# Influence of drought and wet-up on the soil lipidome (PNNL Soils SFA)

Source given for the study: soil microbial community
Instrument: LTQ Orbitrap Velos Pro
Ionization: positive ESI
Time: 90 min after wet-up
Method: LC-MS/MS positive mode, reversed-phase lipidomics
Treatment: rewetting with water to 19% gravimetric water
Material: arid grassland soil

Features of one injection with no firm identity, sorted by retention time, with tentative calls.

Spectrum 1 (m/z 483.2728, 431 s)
  (147.080,1000) = C10H11O+
  (171.101,626) = C9H15O3+
  (133.101,361) = C10H13+
  (153.091,331) = C9H13O2+
  (111.080,262) = C7H11O+
  (149.096,251) = C10H13O+
  (129.054,202) = C6H9O3+
  (165.091,100) = C10H13O2+
  (335.185,93) = C19H27O5+ (loss of C10H12O)
  (139.075,77) = C8H11O2+
  (131.085,75) = C10H11+
  (97.064,67) = C6H9O+
  (109.064,62) = C7H9O+
  (125.096,58) = C8H13O+
  (135.080,46) = C9H11O+
  (317.174,46) = C19H25O4+ (loss of C10H14O2)
  (107.085,44) = C8H11+
  (93.069,43) = C7H9+
  (111.044,37)
  (91.054,32)
  (137.096,31)
  (115.075,29)
-> Best ion formula, uncertain: C29H39O6+. (p = 0.56).
Possible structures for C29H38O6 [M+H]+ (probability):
  C=CCC1OC(c2ccc(CCC)cc2)OC2C(C(O)CO)OC(c3ccc(CCC)cc3)OC12, p=0.11
  not listed, p=0.89

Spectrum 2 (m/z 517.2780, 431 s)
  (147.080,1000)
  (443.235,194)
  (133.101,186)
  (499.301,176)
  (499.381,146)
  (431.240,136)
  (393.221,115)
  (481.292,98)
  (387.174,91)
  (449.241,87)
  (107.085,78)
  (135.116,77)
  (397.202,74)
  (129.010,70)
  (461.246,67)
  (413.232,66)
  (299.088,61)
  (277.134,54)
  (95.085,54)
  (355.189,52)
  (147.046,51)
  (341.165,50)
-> Fragments with one fitting formula: 135.116 C10H15+, 133.101 C10H13+, 107.085 C8H11+, 95.085 C7H11+. Formula: undetermined. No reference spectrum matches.

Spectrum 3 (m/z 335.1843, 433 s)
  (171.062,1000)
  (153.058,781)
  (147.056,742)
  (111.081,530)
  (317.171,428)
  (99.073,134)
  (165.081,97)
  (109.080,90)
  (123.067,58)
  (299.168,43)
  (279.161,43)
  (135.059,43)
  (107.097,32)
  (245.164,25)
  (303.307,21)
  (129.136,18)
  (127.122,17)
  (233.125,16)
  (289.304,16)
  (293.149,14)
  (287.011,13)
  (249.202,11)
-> Composition C19H27O5+; not identified further. Another ion of the same compound would help confirm this. Some main peaks are unassigned, so the spectrum may be mixed.

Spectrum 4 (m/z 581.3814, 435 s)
  (309.133,1000) = C16H21O6+
  (389.195,922) = C22H29O6+ (loss of C14H24)
  (289.143,699) = C17H21O4+
  (355.190,598) = C22H27O4+
  (371.184,477) = C22H27O5+
  (373.200,473) = C22H29O5+
  (441.263,425) = C27H37O5+ (loss of C9H16O)
  (247.096,399) = C14H15O4+
  (307.153,393) = C17H23O5+
  (291.158,315) = C17H23O4+
  (513.321,295) = C31H45O6+ (loss of C5H8)
  (427.247,287) = C26H35O5+ (loss of C10H18O)
  (235.096,282) = C13H15O4+
  (409.237,250) = C26H33O4+ (loss of C10H20O2)
  (313.143,250) = C19H21O4+
  (293.138,203) = C16H21O5+
  (343.190,200) = C21H27O4+
  (237.075,196) = C12H13O5+
  (133.101,193) = C10H13+
  (337.180,182) = C22H25O3+
  (353.175,170) = C22H25O4+
  (287.128,170) = C17H19O4+
-> Best ion formula, uncertain: C36H53O6+. (p = 0.58)

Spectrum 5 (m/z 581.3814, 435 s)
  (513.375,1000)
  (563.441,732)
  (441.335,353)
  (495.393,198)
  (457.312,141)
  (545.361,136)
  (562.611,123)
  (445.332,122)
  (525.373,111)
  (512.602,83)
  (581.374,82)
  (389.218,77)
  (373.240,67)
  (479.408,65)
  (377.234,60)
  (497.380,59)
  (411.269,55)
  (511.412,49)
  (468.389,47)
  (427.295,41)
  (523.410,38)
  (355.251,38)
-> Best ion formula, uncertain: C36H53O6+. This scan alone may not settle the call.

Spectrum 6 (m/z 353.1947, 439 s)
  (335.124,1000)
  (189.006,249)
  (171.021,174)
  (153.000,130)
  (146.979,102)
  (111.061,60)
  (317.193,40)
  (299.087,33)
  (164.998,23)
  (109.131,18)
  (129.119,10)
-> Composition C19H29O6+; not identified further. This scan alone may not settle the call. Some main peaks are unassigned, so the spectrum may be mixed.

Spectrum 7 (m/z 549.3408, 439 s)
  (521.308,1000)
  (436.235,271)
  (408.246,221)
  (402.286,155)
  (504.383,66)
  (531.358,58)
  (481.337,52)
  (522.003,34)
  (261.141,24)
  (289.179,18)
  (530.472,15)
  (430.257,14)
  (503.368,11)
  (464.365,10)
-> Composition C32H45N4O4+; not identified further. This scan alone may not settle the call.

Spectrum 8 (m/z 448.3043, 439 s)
  (249.148,1000) = C15H21O3+ (loss of C11H21NO2)
  (187.147,819) = C14H19+
  (205.158,466) = C14H21O+
  (231.137,307) = C15H19O2+
  (433.236,277)
  (420.225,247)
  (219.138,171) = C14H19O2+
  (263.125,148)
  (419.213,137)
  (305.207,132)
  (430.373,123)
  (430.277,105)
  (118.122,80)
  (95.085,76) = C7H11+
  (361.240,75)
  (109.100,74) = C8H13+
  (430.245,71)
  (402.255,69)
  (403.214,61)
-> Best ion formula, uncertain: C26H42NO5+. (p = 0.66)

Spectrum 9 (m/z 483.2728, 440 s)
  (147.080,1000) = C10H11O+
  (133.101,439) = C10H13+
  (171.101,305) = C9H15O3+
  (153.091,224) = C9H13O2+
  (149.096,173) = C10H13O+
  (111.080,143) = C7H11O+
  (129.054,75) = C6H9O3+
  (165.091,69) = C10H13O2+
  (115.039,49) = C5H7O3+
  (335.185,42) = C19H27O5+ (loss of C10H12O)
  (125.096,40) = C8H13O+
  (131.085,36)
  (123.080,34)
  (91.054,31)
  (135.080,30)
  (97.064,30)
  (109.064,27)
  (465.298,26)
  (93.069,26)
  (139.075,24)
  (107.085,22)
  (111.044,20)
-> Best ion formula, uncertain: C29H39O6+. (p = 0.56).
Possible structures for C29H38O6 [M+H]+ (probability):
  C=CCC1OC(c2ccc(CCC)cc2)OC2C(C(O)CO)OC(c3ccc(CCC)cc3)OC12, p=0.11
  not listed, p=0.89

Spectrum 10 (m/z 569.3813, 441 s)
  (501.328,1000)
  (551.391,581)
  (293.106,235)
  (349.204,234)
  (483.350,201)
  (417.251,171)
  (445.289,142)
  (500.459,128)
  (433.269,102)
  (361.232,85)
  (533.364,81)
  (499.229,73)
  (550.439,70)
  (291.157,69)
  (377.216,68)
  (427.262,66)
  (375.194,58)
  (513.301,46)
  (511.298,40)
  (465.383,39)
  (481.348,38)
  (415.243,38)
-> Best ion formula, uncertain: C35H53O6+. This scan alone may not settle the call. Some main peaks are unassigned, so the spectrum may be mixed.

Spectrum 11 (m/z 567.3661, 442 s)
  (375.179,1000) = C21H27O6+ (loss of C14H24)
  (293.138,505) = C16H21O5+
  (357.169,461) = C21H25O5+
  (237.075,390) = C12H13O5+
  (345.169,262) = C20H25O5+
  (275.127,258) = C16H19O4+
  (355.190,255) = C22H27O4+
  (413.231,254) = C25H33O5+ (loss of C10H18O)
  (277.143,240) = C16H21O4+
  (499.304,202) = C30H43O6+ (loss of C5H8)
  (295.116,162) = C15H19O6+
  (495.309,145) = C31H43O5+ (loss of C4H8O)
  (373.199,144) = C22H29O5+ (loss of C13H22O)
  (221.081,144) = C12H13O4+
  (299.127,139) = C18H19O4+
  (395.221,137) = C25H31O4+ (loss of C10H20O2)
  (481.295,134) = C30H41O5+ (loss of C5H10O)
  (567.363,125) = C35H51O6+ precursor
  (443.242,122) = C26H35O6+ (loss of C9H16)
  (339.158,119) = C21H23O4+
  (327.158,114) = C20H23O4+
  (287.127,104) = C17H19O4+
-> Likely formula C35H50O6 ([M+H]+, ion C35H51O6+). (p = 0.84)

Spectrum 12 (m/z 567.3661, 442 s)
  (499.304,1000) = C30H43O6+ (loss of C5H8)
  (549.420,466)
  (481.353,193)
  (431.255,172)
  (443.316,171) = C28H43O4+ (loss of C7H8O2)
  (375.227,119)
  (441.292,92)
  (548.648,79)
  (497.412,79)
  (531.422,76)
  (511.335,62)
  (417.232,59)
  (479.348,57) = C32H47O3+ (loss of C3H4O3)
  (495.379,56) = C33H51O3+ (loss of C2O3)
  (373.257,52) = C20H37O6+ (loss of C15H14)
  (413.284,51)
  (509.286,40)
  (411.295,36)
  (500.059,32)
  (429.282,32)
  (355.262,30)
  (550.380,29)
-> Likely formula C35H50O6 ([M+H]+, ion C35H51O6+). This scan alone may not settle the call. (p = 0.79)

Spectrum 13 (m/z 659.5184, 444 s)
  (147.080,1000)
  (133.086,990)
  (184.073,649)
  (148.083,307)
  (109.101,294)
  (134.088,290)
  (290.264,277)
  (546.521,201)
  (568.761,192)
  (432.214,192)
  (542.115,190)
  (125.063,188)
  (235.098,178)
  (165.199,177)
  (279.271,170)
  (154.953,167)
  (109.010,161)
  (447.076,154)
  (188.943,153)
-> Fragments with one fitting formula: 133.086 C6H13O3+, 109.101 C8H13+. Formula: undetermined. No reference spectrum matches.

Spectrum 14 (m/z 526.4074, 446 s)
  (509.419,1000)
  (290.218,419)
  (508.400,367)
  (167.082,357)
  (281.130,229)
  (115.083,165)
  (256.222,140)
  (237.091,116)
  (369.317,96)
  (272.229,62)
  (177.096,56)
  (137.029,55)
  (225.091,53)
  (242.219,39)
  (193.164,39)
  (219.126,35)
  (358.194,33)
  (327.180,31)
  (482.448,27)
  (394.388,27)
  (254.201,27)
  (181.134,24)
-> Best ion formula, uncertain: C30H56NO6+. Some main peaks are unassigned, so the spectrum may be mixed.

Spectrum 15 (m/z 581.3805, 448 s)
  (389.195,1000) = C22H29O6+ (loss of C14H24)
  (199.133,572) = C11H19O3+
  (309.132,452) = C16H21O6+
  (427.247,348) = C26H35O5+ (loss of C10H18O)
  (251.091,337) = C13H15O5+
  (307.153,335) = C17H23O5+
  (373.200,331) = C22H29O5+
  (355.190,325) = C22H27O4+
  (289.143,318) = C17H21O4+
  (371.184,316) = C22H27O5+
  (513.321,315) = C31H45O6+ (loss of C5H8)
  (441.263,266) = C27H37O5+ (loss of C9H16O)
  (109.101,247) = C8H13+
  (291.158,211) = C17H23O4+
  (167.106,170) = C10H15O2+
  (181.122,164) = C11H17O2+
  (409.237,151) = C26H33O4+ (loss of C10H20O2)
  (293.137,150) = C16H21O5+
  (235.096,137) = C13H15O4+
  (343.189,136) = C21H27O4+
  (135.117,133) = C10H15+
  (495.310,131) = C31H43O5+ (loss of C5H10O)
-> Best ion formula, uncertain: C36H53O6+. (p = 0.58)

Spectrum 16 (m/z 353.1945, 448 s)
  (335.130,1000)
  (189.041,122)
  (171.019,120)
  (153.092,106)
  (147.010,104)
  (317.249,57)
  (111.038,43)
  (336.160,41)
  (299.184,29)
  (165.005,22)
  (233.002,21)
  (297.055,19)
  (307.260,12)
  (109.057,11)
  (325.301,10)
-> Composition C19H29O6+; not identified further. This scan alone may not settle the call. Some main peaks are unassigned, so the spectrum may be mixed.

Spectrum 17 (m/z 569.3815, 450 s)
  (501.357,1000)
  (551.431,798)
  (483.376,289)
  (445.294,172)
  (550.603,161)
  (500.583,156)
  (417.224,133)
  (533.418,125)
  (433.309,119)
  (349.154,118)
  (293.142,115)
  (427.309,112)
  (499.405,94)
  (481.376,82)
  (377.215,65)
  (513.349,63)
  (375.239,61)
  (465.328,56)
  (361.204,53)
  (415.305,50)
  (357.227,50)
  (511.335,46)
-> Composition C35H53O6+; not identified further. This scan alone may not settle the call. Some main peaks are unassigned, so the spectrum may be mixed.

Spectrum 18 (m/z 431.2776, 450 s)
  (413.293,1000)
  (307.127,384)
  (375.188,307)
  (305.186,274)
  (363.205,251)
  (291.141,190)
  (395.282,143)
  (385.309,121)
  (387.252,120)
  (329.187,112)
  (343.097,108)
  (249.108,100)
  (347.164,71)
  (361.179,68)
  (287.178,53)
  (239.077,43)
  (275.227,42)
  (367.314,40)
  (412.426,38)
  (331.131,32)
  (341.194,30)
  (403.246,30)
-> Composition C26H39O5+; not identified further. This scan alone may not settle the call. Some main peaks are unassigned, so the spectrum may be mixed.

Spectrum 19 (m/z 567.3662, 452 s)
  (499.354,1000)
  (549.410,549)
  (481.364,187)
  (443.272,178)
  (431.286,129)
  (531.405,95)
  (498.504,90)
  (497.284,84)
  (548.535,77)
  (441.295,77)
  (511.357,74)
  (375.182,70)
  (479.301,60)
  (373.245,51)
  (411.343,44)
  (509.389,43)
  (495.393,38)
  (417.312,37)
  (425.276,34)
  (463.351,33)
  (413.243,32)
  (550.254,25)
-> Composition C35H51O6+; not identified further. This scan alone may not settle the call.

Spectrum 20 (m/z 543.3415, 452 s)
  (133.101,1000) = C10H13+
  (183.101,688) = C10H15O3+
  (195.138,381) = C12H19O2+
  (109.101,298) = C8H13+
  (256.262,292) = C16H34NO+
  (135.116,286) = C10H15+
  (147.080,284) = C10H11O+
  (487.345,281)
  (290.266,258)
  (486.342,230) = C29H46N2O4+•
  (107.085,217) = C8H11+
  (147.116,188) = C11H15+
  (347.266,188)
  (307.149,177)
  (291.271,171)
  (121.101,169) = C9H13+
  (394.432,168)
  (131.085,148) = C10H11+
  (149.097,147)
  (385.206,146)
  (150.064,146)
  (265.103,143)
-> Best ion formula, uncertain: C31H47N2O6+. This scan alone may not settle the call. (p = 0.81)

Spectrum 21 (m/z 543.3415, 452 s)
  (525.331,1000) = C31H45N2O5+ (loss of H2O)
  (524.425,206)
  (543.334,172)
  (475.228,149)
  (485.350,145) = C30H47NO4+•
  (507.317,124)
  (459.233,109)
  (487.293,104)
  (486.371,72)
  (419.284,62)
  (441.288,62) = C30H37N2O+ (loss of CH10O5)
  (473.220,56)
  (457.419,53)
  (483.313,53)
  (526.298,52)
  (290.240,50)
  (497.411,46)
  (499.468,39)
  (423.273,39)
  (413.341,39)
  (297.141,38)
  (511.251,36)
-> Best ion formula, uncertain: C31H47N2O6+. This scan alone may not settle the call. (p = 0.84)

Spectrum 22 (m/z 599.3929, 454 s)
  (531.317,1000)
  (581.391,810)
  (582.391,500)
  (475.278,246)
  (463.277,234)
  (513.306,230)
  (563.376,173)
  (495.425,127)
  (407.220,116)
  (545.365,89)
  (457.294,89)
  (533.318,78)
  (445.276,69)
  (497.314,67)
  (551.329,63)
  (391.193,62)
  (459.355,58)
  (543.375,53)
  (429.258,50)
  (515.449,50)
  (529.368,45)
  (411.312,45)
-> Best ion formula, uncertain: C36H55O7+. Some main peaks are unassigned, so the spectrum may be mixed.
